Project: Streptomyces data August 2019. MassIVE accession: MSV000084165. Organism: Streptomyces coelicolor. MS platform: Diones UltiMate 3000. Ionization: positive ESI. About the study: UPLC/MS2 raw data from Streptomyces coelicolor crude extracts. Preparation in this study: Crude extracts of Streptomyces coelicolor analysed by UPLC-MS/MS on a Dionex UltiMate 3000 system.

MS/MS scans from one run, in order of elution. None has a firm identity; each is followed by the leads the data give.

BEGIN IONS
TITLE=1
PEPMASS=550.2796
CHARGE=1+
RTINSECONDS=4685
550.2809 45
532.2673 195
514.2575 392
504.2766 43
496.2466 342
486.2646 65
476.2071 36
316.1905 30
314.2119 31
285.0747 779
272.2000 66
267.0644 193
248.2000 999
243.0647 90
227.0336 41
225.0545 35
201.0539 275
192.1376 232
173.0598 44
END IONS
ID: Ion C32H40NO7+, likely [M+H]+ of C32H39NO7; structure open.
Peak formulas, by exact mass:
  173.0598 C11H9O2+
  192.1376 C12H18NO+
  201.0539 C12H9O3+
  227.0336 C13H7O4+
  243.0647 C14H11O4+
  248.2000 C16H26NO+
  267.0644 C16H11O4+
  272.2000 C18H26NO+
  285.0747 C16H13O5+
  486.2646 C31H36NO4+ loss of CH2O2 + H2O
  496.2466 C32H34NO4+ loss of 3 H2O
  514.2575 C32H36NO5+ loss of 2 H2O
  532.2673 C32H38NO6+ loss of H2O
  550.2809 C32H40NO7+ (precursor)

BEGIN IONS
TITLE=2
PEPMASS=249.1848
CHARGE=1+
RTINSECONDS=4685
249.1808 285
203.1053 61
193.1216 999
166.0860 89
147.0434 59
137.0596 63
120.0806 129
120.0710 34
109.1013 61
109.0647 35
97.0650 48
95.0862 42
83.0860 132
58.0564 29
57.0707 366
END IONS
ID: Losses from the precursor: C4H8 to 193.1216. Candidate ion formulas, none certain: C16H25O2+ 0.76. Under C16H25O2+: assigned ions: 193.1216 C12H17O2+, 137.0596 C8H9O2+, 109.1013 C8H13+, 97.0650 C6H9O+, 95.0862 C7H11+, 83.0860 C6H11+, 57.0707 C4H9+. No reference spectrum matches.

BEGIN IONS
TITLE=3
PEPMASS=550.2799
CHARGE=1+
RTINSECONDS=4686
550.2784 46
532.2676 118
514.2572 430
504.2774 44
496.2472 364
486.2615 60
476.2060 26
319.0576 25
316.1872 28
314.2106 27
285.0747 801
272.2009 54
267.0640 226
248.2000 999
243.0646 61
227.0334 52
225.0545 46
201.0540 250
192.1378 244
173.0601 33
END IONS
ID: Ion C32H40NO7+, likely [M+H]+ of C32H39NO7; structure open.
Peak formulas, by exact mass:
  192.1378 C12H18NO+
  201.0540 C12H9O3+
  225.0545 C14H9O3+
  227.0334 C13H7O4+
  243.0646 C14H11O4+
  248.2000 C16H26NO+
  267.0640 C16H11O4+
  272.2009 C18H26NO+
  285.0747 C16H13O5+
  486.2615 C31H36NO4+ loss of CH2O2 + H2O
  496.2472 C32H34NO4+ loss of 3 H2O
  514.2572 C32H36NO5+ loss of 2 H2O
  532.2676 C32H38NO6+ loss of H2O
  550.2784 C32H40NO7+ (precursor)

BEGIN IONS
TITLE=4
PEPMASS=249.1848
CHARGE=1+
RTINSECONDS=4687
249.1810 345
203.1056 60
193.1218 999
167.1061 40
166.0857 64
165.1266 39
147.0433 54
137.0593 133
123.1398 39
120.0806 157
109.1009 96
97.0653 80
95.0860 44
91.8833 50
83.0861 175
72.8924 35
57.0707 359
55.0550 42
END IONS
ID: Losses from the precursor: C4H8 to 193.1218. Candidate ion formulas, none certain: C16H25O2+ 0.84. Under C16H25O2+: main product ions: 193.1218 C12H17O2+, 137.0593 C8H9O2+, 109.1009 C8H13+, 97.0653 C6H9O+, 95.0860 C7H11+, 83.0861 C6H11+, 57.0707 C4H9+, 55.0550 C4H7+. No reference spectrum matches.

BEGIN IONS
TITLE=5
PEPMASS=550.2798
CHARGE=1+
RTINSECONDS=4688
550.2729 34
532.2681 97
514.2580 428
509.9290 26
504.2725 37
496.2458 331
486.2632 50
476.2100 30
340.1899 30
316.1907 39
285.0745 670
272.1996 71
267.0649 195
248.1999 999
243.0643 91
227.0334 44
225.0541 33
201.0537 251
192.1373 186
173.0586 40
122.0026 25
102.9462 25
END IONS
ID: Ion C32H40NO7+, likely [M+H]+ of C32H39NO7; structure open.
Peak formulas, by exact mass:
  192.1373 C12H18NO+
  201.0537 C12H9O3+
  227.0334 C13H7O4+
  243.0643 C14H11O4+
  248.1999 C16H26NO+
  267.0649 C16H11O4+
  272.1996 C18H26NO+
  285.0745 C16H13O5+
  486.2632 C31H36NO4+ loss of CH2O2 + H2O
  496.2458 C32H34NO4+ loss of 3 H2O
  514.2580 C32H36NO5+ loss of 2 H2O
  532.2681 C32H38NO6+ loss of H2O
  550.2729 C32H40NO7+ (precursor)

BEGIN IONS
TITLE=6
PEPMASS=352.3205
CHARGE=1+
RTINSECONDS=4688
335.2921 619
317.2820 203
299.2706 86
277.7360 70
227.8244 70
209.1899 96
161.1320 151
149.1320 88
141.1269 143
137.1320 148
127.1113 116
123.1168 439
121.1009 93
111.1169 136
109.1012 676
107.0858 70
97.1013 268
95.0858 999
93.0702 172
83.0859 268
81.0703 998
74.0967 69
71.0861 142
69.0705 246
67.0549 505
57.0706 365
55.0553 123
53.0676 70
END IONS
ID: A weak lead: FA 22:3, C22H38O2, [M+NH4]+.
Peak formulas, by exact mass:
  57.0706 C4H9+
  67.0549 C5H7+
  69.0705 C5H9+
  71.0861 C5H11+
  81.0703 C6H9+
  83.0859 C6H11+
  93.0702 C7H9+
  95.0858 C7H11+
  97.1013 C7H13+
  107.0858 C8H11+
  109.1012 C8H13+
  111.1169 C8H15+
  121.1009 C9H13+
  123.1168 C9H15+
  127.1113 C8H15O+
  137.1320 C10H17+
  141.1269 C9H17O+
  149.1320 C11H17+
  161.1320 C12H17+ loss of C10H25NO2
  209.1899 C14H25O+ loss of C8H17NO
  299.2706 C22H35+ loss of 2 H2O + NH3
  317.2820 C22H37O+ loss of H2O + NH3
  335.2921 C22H39O2+ loss of NH3

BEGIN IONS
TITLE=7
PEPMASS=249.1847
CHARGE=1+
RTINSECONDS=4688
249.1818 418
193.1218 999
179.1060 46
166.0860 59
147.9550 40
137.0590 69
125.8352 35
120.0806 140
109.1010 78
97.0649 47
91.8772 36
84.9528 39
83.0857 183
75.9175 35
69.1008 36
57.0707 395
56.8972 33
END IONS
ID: Losses from the precursor: C4H8 to 193.1218. Candidate ion formulas, none certain: C16H25O2+ 0.73. Under C16H25O2+: assigned ions: 193.1218 C12H17O2+, 179.1060 C11H15O2+, 137.0590 C8H9O2+, 109.1010 C8H13+, 97.0649 C6H9O+, 83.0857 C6H11+, 57.0707 C4H9+. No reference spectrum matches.

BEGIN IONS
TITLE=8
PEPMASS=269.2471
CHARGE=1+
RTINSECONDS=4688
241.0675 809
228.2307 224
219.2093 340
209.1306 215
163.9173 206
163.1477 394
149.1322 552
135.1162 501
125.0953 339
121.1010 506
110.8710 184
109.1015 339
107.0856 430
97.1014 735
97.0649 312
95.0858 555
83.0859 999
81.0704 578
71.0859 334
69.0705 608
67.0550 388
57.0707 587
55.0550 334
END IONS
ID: A weak lead: FA 16:1 methyl ester, C17H32O2, [M+H]+.
Peak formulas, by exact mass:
  55.0550 C4H7+
  57.0707 C4H9+
  67.0550 C5H7+
  69.0705 C5H9+
  71.0859 C5H11+ loss of C12H22O2
  81.0704 C6H9+ loss of C11H24O2
  83.0859 C6H11+ loss of C11H22O2
  95.0858 C7H11+ loss of C10H22O2
  97.0649 C6H9O+ loss of C11H24O
  97.1014 C7H13+ loss of C10H20O2
  107.0856 C8H11+ loss of C9H22O2
  109.1015 C8H13+ loss of C9H20O2
  121.1010 C9H13+ loss of C8H20O2
  125.0953 C8H13O+ loss of C9H20O
  135.1162 C10H15+ loss of C7H18O2
  219.2093 C16H27+ loss of CH6O2
